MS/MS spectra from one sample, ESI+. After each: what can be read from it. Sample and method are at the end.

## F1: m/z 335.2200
81.0702 (3) <C6H9+>, 93.0701 (3) <C7H9+>, 95.0857 (4) <C7H11+>, 105.0697 (2) <C8H9+>, 107.0856 (5) <C8H11+>,
109.0654 (3) <C7H9O+>, 109.1012 (5) <C8H13+>, 111.0440 (3) <C6H7O2+>, 119.0856 (5) <C9H11+>, 121.1011 (4) <C9H13+>,
123.0808 (4) <C8H11O+>, 123.1170 (3) <C9H15+>, 131.0856 (3) <C10H11+>, 133.1014 (5) <C10H13+>, 135.1164 (3) <C10H15+>,
137.0964 (3) <C9H13O+>, 145.1012 (3) <C11H13+>, 147.1173 (3) <C11H15+>, 149.0962 (4) <C10H13O+>, 157.1013 (2) <C12H13+>,
159.1170 (5) <C12H15+>, 161.0967 (3) <C11H13O+>, 173.1328 (4) <C13H17+>, 177.0911 (3) <C11H13O2+>, 213.1279 (3),
225.1647 (2) <C17H21+>, 243.1387 (3), 288.9678 (13), 289.2147 (3), 299.1988 (3),
300.2047 (5), 316.9998 (23), 317.1397 (3), 317.1760 (4), 317.2114 (8) <C20H29O3+ loss of H2O>,
335.2198 (100) <C20H31O4+ precursor>
Best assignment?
Tentative composition C20H31O4+. A better scan would help confirm this. Estimated probability 0.87. RT 10.0 min.
Structure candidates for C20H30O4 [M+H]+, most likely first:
  12% COC(=O)C1(C)CCCC2(C)C3CCC4(O)CC3(CCC12)CC4=O
  8% COC(=O)C1(C)CCCC2(C)C1CCC13CC(CCC21)C(=O)C3O
  80% other

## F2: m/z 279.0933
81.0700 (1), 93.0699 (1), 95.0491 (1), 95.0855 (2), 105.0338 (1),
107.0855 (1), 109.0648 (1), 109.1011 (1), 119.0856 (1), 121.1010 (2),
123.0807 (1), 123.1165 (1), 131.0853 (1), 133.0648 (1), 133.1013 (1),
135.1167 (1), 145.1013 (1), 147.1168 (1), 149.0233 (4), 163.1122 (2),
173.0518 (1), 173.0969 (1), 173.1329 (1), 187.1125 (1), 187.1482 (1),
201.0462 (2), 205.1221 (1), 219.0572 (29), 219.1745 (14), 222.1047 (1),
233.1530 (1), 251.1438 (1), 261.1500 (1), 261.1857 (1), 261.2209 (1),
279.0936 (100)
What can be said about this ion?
Ion formula C18H16OP+; adduct and structure open. RT 10.1 min.

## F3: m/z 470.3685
85.1013 (22) <C6H13+>, 87.0442 (3), 89.0598 (100) <C4H9O2+>, 107.0704 (3), 117.0908 (6) <C6H13O2+>,
127.1485 (4) <C9H19+>, 130.0863 (2), 133.0860 (61) <C6H13O3+>, 171.1743 (5) <C11H23O+>, 177.1123 (15) <C8H17O4+>,
215.2007 (8) <C13H27O2+>, 259.2274 (6), 283.1758 (3), 327.2012 (11) <C14H31O8+>, 453.3430 (15) <C23H49O8+ loss of NH3>
Annotation?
[M+NH4]+ of C23H48O8; best candidate, uncertain: CCCCCCCCCOCCOCCOCCOCCOCCOCCOCCO. Estimated probability 0.62. RT 10.0 min.
Structure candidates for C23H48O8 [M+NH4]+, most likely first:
  62% CCCCCCCCCOCCOCCOCCOCCOCCOCCOCCO
  38% other

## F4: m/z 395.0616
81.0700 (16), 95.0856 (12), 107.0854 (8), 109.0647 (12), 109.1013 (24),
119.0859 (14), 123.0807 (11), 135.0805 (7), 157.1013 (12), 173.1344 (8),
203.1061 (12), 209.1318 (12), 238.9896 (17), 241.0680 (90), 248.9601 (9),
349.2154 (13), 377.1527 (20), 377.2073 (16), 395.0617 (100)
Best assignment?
By mass alone: 157.1013 C12H13+, 135.0805 C9H11O+, 123.0807 C8H11O+, 119.0859 C9H11+, 109.1013 C8H13+, 109.0647 C7H9O+, 107.0854 C8H11+, 95.0856 C7H11+, 81.0700 C6H9+. Candidate ion formulas, none certain: C18H19O6S2+, score 0.36; C21H16ClN2O2S+, score 0.21. RT 10.2 min.

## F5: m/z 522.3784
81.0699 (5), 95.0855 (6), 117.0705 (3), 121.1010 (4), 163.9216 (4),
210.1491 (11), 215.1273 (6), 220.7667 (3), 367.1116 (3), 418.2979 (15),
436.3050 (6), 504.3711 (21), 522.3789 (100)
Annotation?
Ion formula C30H52NO6+; adduct and structure open. RT 9.9 min.

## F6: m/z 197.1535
81.0700 (4) <C6H9+>, 83.0492 (5) <C5H7O+>, 95.0491 (4), 95.0856 (11) <C7H11+>, 97.0285 (5) <C5H5O2+>,
99.0443 (3), 99.0804 (2), 109.0648 (3), 109.1012 (6) <C8H13+ loss of C4H8O2>, 113.0599 (5) <C6H9O2+ loss of C6H12>,
121.1012 (2), 123.0442 (4), 123.0804 (5) <C8H11O+ loss of C4H10O>, 123.1168 (2), 127.0755 (5) <C7H11O2+ loss of C5H10>,
137.0961 (3), 138.0662 (2), 141.0547 (14), 141.0910 (100) <C8H13O2+ loss of C4H8>, 151.1115 (3),
151.1480 (4), 179.1066 (11), 197.1536 (97) <C12H21O2+ precursor>
Annotation?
C12H21O2+; most likely C12H20O2 as [M+H]+. No structure assigned. Estimated probability 0.90. RT 10.0 min.

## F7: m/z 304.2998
91.0543 (45) <C7H7+>, 212.2374 (26) <C14H30N+ loss of C7H8>, 304.3001 (100) <C21H38N+ precursor>
Best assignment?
Benzododecinium, CCCCCCCCCCCC[N+](C)(C)Cc1ccccc1 or a close isomer (C21H38N, [M]+). Estimated probability 0.97. RT 10.2 min.
Structure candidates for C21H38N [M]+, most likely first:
  97% Benzododecinium, CCCCCCCCCCCC[N+](C)(C)Cc1ccccc1
  3% other

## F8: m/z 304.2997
91.0541 (49) <C7H7+>, 212.2371 (29) <C14H30N+ loss of C7H8>, 304.2997 (100) <C21H38N+ precursor>
Identity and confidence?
Benzododecinium, CCCCCCCCCCCC[N+](C)(C)Cc1ccccc1 or a close isomer (C21H38N, [M]+). Estimated probability 0.97. RT 10.1 min.
Structure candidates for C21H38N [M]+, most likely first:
  97% Benzododecinium, CCCCCCCCCCCC[N+](C)(C)Cc1ccccc1
  3% other

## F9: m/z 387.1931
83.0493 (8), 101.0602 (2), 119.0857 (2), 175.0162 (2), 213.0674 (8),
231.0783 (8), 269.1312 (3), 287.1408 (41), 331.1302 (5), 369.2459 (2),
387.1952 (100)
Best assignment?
Tentative composition C21H27N2O5+. A better scan would help confirm this. RT 10.0 min.

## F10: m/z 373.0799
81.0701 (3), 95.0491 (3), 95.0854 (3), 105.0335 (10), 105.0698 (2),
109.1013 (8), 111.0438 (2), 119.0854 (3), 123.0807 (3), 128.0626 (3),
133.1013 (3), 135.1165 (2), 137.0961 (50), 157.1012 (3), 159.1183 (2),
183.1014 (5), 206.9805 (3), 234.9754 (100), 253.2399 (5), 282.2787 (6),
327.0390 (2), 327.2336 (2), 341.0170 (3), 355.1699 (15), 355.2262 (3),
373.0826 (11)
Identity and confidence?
By mass alone: 137.0961 C9H13O+, 109.1013 C8H13+. Candidate ion formulas, none certain: C15H18ClN2O7+, score 0.32; C20H22BrO2+, score 0.23. RT 10.2 min.

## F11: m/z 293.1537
81.0700 (4) <C6H9+>, 83.0493 (2) <C5H7O+>, 85.0649 (2) <C5H9O+>, 93.0700 (3) <C7H9+>, 95.0856 (3) <C7H11+>,
101.0598 (5) <C5H9O2+>, 107.0854 (2) <C8H11+>, 109.0652 (2) <C7H9O+>, 109.1013 (3) <C8H13+>, 119.0856 (6) <C9H11+>,
121.1015 (3) <C9H13+>, 123.0803 (3) <C8H11O+>, 130.0780 (3) <C10H10+•>, 131.0855 (4) <C10H11+>, 133.0650 (2) <C9H9O+>,
133.1012 (3) <C10H13+>, 135.1172 (5) <C10H15+>, 145.1015 (2) <C11H13+>, 147.1168 (3) <C11H15+>, 149.1330 (2),
159.1172 (3) <C12H15+>, 161.1331 (2) <C12H17+>, 163.1113 (2) <C11H15O+>, 173.1331 (3) <C13H17+>, 175.1485 (10),
183.9708 (2), 191.1429 (6), 193.1591 (4), 196.9789 (3), 212.0018 (8),
219.1387 (2), 257.1902 (3), 263.1067 (2) <C18H15O2+ loss of C2H6>, 275.2007 (11), 278.1301 (4) <C19H18O2+•>,
293.1539 (100) <C20H21O2+ precursor>
Identity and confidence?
Tentative composition C20H21O2+. Estimated probability 0.56. RT 10.2 min.

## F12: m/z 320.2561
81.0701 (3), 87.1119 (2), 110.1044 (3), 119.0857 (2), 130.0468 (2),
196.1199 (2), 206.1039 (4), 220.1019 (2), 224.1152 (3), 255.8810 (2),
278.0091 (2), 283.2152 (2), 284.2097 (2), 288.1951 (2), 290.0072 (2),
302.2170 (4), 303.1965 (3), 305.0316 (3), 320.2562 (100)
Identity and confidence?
Tentative composition C18H35NNaO2+. This ion alone may not settle the call. RT 10.2 min.

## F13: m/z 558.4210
85.1013 (17) <C6H13+>, 87.0439 (7) <C4H7O2+>, 89.0598 (100) <C4H9O2+>, 107.0702 (4) <C4H11O3+>, 117.0910 (6) <C6H13O2+>,
127.1482 (3), 133.0860 (49) <C6H13O3+>, 171.1745 (5) <C11H23O+>, 177.1120 (19) <C8H17O4+>, 215.2012 (6) <C13H27O2+>,
258.2802 (5) <C16H36NO+>, 259.2278 (5) <C15H31O3+>, 415.2518 (4), 541.3936 (5) <C27H57O10+ loss of NH3>, 558.4199 (2) <C27H60NO10+ precursor>
Annotation?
[M+NH4]+ of C27H56O10; best candidate, uncertain: CCCCCCCCCOCCOCCOCCOCCOCCOCCOCCOCCOCCO. Estimated probability 0.70. RT 10.0 min.
Structure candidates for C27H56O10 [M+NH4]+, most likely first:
  70% CCCCCCCCCOCCOCCOCCOCCOCCOCCOCCOCCOCCO
  30% other

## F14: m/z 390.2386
95.0855 (1) <C7H11+>, 121.1010 (1) <C9H13+>, 131.0496 (1) <C9H7O+>, 137.0963 (1) <C9H13O+>, 156.1380 (1) <C9H18NO+>,
173.1080 (1) <C11H13N2+>, 174.1020 (1) <C10H12N3+>, 174.1154 (1) <C11H14N2+•>, 175.1102 (1), 185.0950 (2) <C11H11N3+•>,
186.1020 (1) <C11H12N3+>, 219.1006 (4) <C11H13N3O2+•>, 234.9750 (2), 237.7660 (1), 242.1643 (1) <C15H20N3+>,
245.2012 (3) <C16H25N2+>, 256.1812 (1) <C16H22N3+>, 273.1592 (3) <C16H21N2O2+>, 274.1559 (2) <C15H20N3O2+>, 274.1935 (1),
276.1708 (2) <C15H22N3O2+>, 284.1400 (1), 288.1347 (1) <C15H18N3O3+>, 289.1786 (7) <C16H23N3O2+•>, 290.1866 (11) <C16H24N3O2+>,
304.1299 (1) <C15H18N3O4+ loss of C6H14>, 319.1529 (5) <C16H21N3O4+•>, 330.2176 (1) <C19H28N3O2+ loss of C2H4O2>, 344.2459 (2), 349.2355 (1),
355.2266 (5) <C21H29N3O2+•>, 356.2328 (9), 372.2269 (2) <C21H30N3O3+ loss of H2O>, 373.0796 (1), 373.2360 (1),
390.2390 (100) <C21H32N3O4+ precursor>
What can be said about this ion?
Tentative composition C21H32N3O4+. Estimated probability 0.59. RT 10.2 min.

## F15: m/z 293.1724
81.0701 (7) <C6H9+>, 85.0650 (6) <C5H9O+>, 93.0699 (9) <C7H9+>, 95.0856 (14) <C7H11+>, 101.0597 (16) <C5H9O2+>,
105.0698 (9) <C8H9+>, 107.0856 (11) <C8H11+>, 109.1010 (15) <C8H13+>, 119.0860 (14) <C9H11+>, 121.1012 (9) <C9H13+>,
123.0803 (10) <C8H11O+>, 123.1169 (6) <C9H15+>, 133.0647 (12) <C9H9O+>, 133.1014 (7) <C10H13+>, 135.1170 (12) <C10H15+>,
137.0962 (6) <C9H13O+>, 145.1012 (7) <C11H13+>, 147.1166 (6) <C11H15+>, 149.1327 (7) <C11H17+>, 157.1015 (6) <C12H13+>,
159.1170 (12) <C12H15+>, 161.0958 (6) <C11H13O+>, 161.1325 (9) <C12H17+>, 173.1328 (6) <C13H17+>, 175.1484 (24) <C13H19+>,
187.1120 (9) <C13H15O+>, 191.1431 (17) <C13H19O+>, 193.1590 (11) <C13H21O+>, 217.1590 (8) <C15H21O+ loss of H5NaO3>, 219.1378 (7) <C14H19O2+ loss of CH7NaO2>,
229.1223 (6), 233.1154 (6) <C12H18NaO3+ loss of C3H8O>, 248.2005 (8), 262.0993 (6), 275.2006 (33),
293.1730 (100) <C15H26NaO4+ precursor>
What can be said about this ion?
C15H26NaO4+; most likely C15H26O4 as [M+Na]+. No structure assigned. Estimated probability 0.86. RT 10.0 min.

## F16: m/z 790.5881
87.0439 (3), 99.0806 (9) <C6H11O+>, 101.0962 (5) <C6H13O+>, 115.0753 (22) <C6H11O2+>, 117.0910 (100) <C6H13O2+>,
159.1386 (3), 175.1330 (42) <C9H19O3+>, 233.1747 (12) <C12H25O4+>, 291.2181 (3), 316.2918 (3),
430.9328 (3), 448.1482 (3), 773.7385 (3)
Identity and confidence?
[M+NH4]+ of C39H80O14, probably CC(O)COC(C)COC(C)COC(C)COC(C)COC(C)COC(C)COC(C)COC(C)COC(C)COC(C)COC(C)COC(C)CO. Estimated probability 0.76. RT 10.1 min.
Structure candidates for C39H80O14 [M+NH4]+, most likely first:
  76% CC(O)COC(C)COC(C)COC(C)COC(C)COC(C)COC(C)COC(C)COC(C)COC(C)COC(C)COC(C)COC(C)CO
  24% other

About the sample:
Source given for the study: environmental samples
MS platform: Q Exactive
Study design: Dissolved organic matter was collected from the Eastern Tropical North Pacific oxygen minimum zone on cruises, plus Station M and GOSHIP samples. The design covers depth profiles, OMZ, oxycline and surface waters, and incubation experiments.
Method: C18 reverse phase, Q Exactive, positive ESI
Latitude and longitude as deposited: 18.50 N, 108.50 W
Material: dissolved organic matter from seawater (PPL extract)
Extract: solid phase extraction (PPL), methanol
Setting: AMZ
Project: Lab ETNP 2017 and 2018
MassIVE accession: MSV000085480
